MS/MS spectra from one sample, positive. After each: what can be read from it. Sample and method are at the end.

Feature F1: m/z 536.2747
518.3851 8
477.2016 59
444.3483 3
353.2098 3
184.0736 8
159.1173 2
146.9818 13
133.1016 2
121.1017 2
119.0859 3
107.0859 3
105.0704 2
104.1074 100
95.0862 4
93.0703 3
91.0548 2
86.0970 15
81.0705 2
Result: A weak lead: LPC 18:5, C26H44NO7P, [M+Na]+. Estimated probability 0.53. Retention time: 563 s.
Annotated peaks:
  m/z 86.0970 C5H12N+
  m/z 104.1074 C5H14NO+
  m/z 146.9818 C2H5NaO4P+
  m/z 477.2016 C23H35NaO7P+

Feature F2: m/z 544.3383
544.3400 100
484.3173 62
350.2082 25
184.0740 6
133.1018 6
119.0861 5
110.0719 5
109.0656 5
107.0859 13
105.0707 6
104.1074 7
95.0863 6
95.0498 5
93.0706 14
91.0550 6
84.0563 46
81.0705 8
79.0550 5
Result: C30H46N3O6+; most likely C30H45N3O6 as [M+H]+. No structure assigned. Estimated probability 0.82. Retention time: 565 s.
Annotated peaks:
  m/z 79.0550 C6H7+
  m/z 81.0705 C6H9+
  m/z 84.0563 C3H6N3+
  m/z 91.0550 C7H7+
  m/z 93.0706 C7H9+
  m/z 95.0498 C6H7O+
  m/z 95.0863 C7H11+
  m/z 104.1074 C5H14NO+
  m/z 105.0707 C8H9+
  m/z 107.0859 C8H11+
  m/z 109.0656 C7H9O+
  m/z 110.0719 C5H8N3+
  m/z 119.0861 C9H11+
  m/z 133.1018 C10H13+
  m/z 350.2082 C18H28N3O4+
  m/z 484.3173 C28H42N3O4+
  m/z 544.3400 precursor

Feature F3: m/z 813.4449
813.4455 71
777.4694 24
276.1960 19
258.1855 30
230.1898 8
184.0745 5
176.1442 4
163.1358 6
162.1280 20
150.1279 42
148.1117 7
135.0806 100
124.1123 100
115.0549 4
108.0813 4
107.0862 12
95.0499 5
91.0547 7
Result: Neutral losses: HCl to 777.4694. Low-mass fragments fit 162.1280 C11H16N+, 150.1279 C10H16N+, 135.0806 C9H11O+, 124.1123 C8H14N+, 107.0862 C8H11+, 95.0499 C6H7O+, 91.0547 C7H7+. Retention time: 572 s.

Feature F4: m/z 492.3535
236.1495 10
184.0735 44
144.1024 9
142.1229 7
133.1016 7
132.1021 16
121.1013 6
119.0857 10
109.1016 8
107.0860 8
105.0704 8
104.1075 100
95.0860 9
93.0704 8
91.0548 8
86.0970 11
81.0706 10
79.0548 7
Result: Low-mass fragments fit 144.1024 C7H14NO2+, 142.1229 C8H16NO+, 133.1016 C10H13+, 132.1021 C6H14NO2+, 121.1013 C9H13+, 119.0857 C9H11+, 109.1016 C8H13+, 107.0860 C8H11+, 105.0704 C8H9+, 104.1075 C5H14NO+, 95.0860 C7H11+, 93.0704 C7H9+, 91.0548 C7H7+, 86.0970 C5H12N+, 81.0706 C6H9+, 79.0548 C6H7+. Often a marker: 104.1075 (choline); isomers are possible. Retention time: 579 s.

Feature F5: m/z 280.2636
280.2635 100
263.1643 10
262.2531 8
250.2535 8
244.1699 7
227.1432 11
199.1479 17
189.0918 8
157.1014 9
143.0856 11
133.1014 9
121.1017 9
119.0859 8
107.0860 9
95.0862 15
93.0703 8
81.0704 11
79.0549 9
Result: Best ion formula, uncertain: C18H34NO+. Retention time: 580 s.

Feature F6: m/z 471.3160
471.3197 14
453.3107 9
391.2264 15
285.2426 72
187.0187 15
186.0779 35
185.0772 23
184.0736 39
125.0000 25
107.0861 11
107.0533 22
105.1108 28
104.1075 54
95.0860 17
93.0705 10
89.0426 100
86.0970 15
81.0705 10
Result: Low-mass fragments fit 107.0861 C8H11+, 104.1075 C5H14NO+, 95.0860 C7H11+, 93.0705 C7H9+, 86.0970 C5H12N+, 81.0705 C6H9+. Often a marker: 104.1075 (choline); isomers are possible. Retention time: 583 s.

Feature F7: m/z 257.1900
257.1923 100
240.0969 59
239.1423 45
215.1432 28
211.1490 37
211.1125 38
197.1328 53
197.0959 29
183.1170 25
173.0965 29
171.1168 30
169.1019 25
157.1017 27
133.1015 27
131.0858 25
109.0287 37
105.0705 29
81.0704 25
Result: Ion formula C18H25O+; adduct and structure open. Estimated probability 0.99. Retention time: 586 s.
Annotated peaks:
  m/z 81.0704 C6H9+
  m/z 105.0705 C8H9+
  m/z 131.0858 C10H11+
  m/z 133.1015 C10H13+
  m/z 157.1017 C12H13+
  m/z 169.1019 C13H13+
  m/z 171.1168 C13H15+
  m/z 173.0965 C12H13O+
  m/z 183.1170 C14H15+
  m/z 197.1328 C15H17+
  m/z 211.1490 C16H19+
  m/z 215.1432 C15H19O+
  m/z 257.1923 precursor

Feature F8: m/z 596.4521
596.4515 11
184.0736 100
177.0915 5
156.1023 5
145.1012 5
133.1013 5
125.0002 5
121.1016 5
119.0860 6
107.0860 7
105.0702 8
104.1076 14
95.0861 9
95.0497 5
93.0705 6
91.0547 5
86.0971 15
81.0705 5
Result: Low-mass fragments fit 133.1013 C10H13+, 121.1016 C9H13+, 119.0860 C9H11+, 107.0860 C8H11+, 105.0702 C8H9+, 104.1076 C5H14NO+, 95.0861 C7H11+, 95.0497 C6H7O+, 93.0705 C7H9+, 86.0971 C5H12N+, 81.0705 C6H9+. Retention time: 587 s.

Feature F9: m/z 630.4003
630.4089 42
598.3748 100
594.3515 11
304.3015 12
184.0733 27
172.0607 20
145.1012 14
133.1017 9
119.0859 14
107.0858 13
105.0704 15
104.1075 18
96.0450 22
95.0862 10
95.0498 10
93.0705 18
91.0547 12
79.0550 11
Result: Best ion formula, uncertain: C36H56NO8+. Estimated probability 0.88. Retention time: 588 s.
Annotated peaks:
  m/z 79.0550 C6H7+
  m/z 91.0547 C7H7+
  m/z 93.0705 C7H9+
  m/z 95.0498 C6H7O+
  m/z 95.0862 C7H11+
  m/z 96.0450 C5H6NO+
  m/z 104.1075 C5H14NO+
  m/z 105.0704 C8H9+
  m/z 107.0858 C8H11+
  m/z 119.0859 C9H11+
  m/z 133.1017 C10H13+
  m/z 172.0607 C7H10NO4+
  m/z 184.0733 C9H12O4+•
  m/z 304.3015 C21H38N+
  m/z 598.3748 C35H52NO7+
  m/z 630.4089 precursor

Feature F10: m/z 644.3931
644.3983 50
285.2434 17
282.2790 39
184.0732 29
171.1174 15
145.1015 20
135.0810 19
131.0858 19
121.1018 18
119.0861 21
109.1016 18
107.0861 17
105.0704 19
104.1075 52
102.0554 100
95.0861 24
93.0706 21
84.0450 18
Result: Low-mass fragments fit 171.1174 C13H15+, 135.0810 C9H11O+, 131.0858 C10H11+, 121.1018 C9H13+, 119.0861 C9H11+, 109.1016 C8H13+, 107.0861 C8H11+, 105.0704 C8H9+, 104.1075 C5H14NO+, 102.0554 C4H8NO2+, 95.0861 C7H11+, 93.0706 C7H9+, 84.0450 C4H6NO+. Often a marker: 104.1075 (choline), 84.0450 (glutamate or glutamine fragment); isomers are possible. Retention time: 589 s.

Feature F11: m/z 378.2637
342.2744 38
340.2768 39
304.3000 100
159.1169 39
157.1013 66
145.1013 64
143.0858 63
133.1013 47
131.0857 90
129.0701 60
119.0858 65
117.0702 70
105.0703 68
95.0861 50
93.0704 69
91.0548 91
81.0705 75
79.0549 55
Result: C22H36NO4+; most likely C22H32O4 as [M+NH4]+. No structure assigned. Estimated probability 0.96. Retention time: 597 s.
Candidates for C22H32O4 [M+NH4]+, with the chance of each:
  Iloprost, CC#CCC(C)C(O)C=CC1C(O)CC2CC(=CCCCC(=O)O)CC21: 0.48
  not listed: 0.52
Annotated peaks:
  m/z 79.0549 C6H7+
  m/z 81.0705 C6H9+
  m/z 91.0548 C7H7+
  m/z 93.0704 C7H9+
  m/z 95.0861 C7H11+
  m/z 105.0703 C8H9+
  m/z 117.0702 C9H9+
  m/z 119.0858 C9H11+
  m/z 129.0701 C10H9+
  m/z 131.0857 C10H11+
  m/z 133.1013 C10H13+
  m/z 143.0858 C11H11+
  m/z 157.1013 C12H13+
  m/z 159.1169 C12H15+

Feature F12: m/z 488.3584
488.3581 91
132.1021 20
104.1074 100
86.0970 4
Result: [M+H]+ of C26H49NO7; probably CCCCCCC=CCCCCCCCC(=O)OCC(O)COC(OCC[N+](C)(C)C)C(=O)[O-] or a near isomer. Estimated probability 0.77. Retention time: 599 s.
Candidates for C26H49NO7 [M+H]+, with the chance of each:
  CCCCCCC=CCCCCCCCC(=O)OCC(O)COC(OCC[N+](C)(C)C)C(=O)[O-]: 0.77
  not listed: 0.23
Annotated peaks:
  m/z 86.0970 C5H12N+
  m/z 104.1074 C5H14NO+
  m/z 132.1021 C6H14NO2+
  m/z 488.3581 precursor

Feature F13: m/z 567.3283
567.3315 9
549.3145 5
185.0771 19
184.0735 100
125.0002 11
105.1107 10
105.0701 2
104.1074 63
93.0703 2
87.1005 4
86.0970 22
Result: Low-mass fragments fit 104.1074 C5H14NO+, 86.0970 C5H12N+. Often a marker: 104.1074 (choline); isomers are possible. Retention time: 600 s.

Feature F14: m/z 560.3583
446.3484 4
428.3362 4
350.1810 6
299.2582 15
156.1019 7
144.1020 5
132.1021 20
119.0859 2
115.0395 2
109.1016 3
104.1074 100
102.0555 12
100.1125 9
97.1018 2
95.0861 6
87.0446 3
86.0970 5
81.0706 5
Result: Low-mass fragments fit 132.1021 C6H14NO2+, 104.1074 C5H14NO+, 102.0555 C4H8NO2+, 100.1125 C6H14N+, 95.0861 C7H11+. Often a marker: 104.1074 (choline); isomers are possible. Retention time: 600 s.

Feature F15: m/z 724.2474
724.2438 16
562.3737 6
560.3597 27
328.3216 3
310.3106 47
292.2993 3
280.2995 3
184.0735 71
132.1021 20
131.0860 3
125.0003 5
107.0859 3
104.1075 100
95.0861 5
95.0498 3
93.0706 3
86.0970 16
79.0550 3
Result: Low-mass fragments fit 132.1021 C6H14NO2+, 104.1075 C5H14NO+, 86.0970 C5H12N+. Often a marker: 104.1075 (choline); isomers are possible. Retention time: 610 s.

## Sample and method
Source given for the study: environmental samples
Instrument: Q Exactive
Preparation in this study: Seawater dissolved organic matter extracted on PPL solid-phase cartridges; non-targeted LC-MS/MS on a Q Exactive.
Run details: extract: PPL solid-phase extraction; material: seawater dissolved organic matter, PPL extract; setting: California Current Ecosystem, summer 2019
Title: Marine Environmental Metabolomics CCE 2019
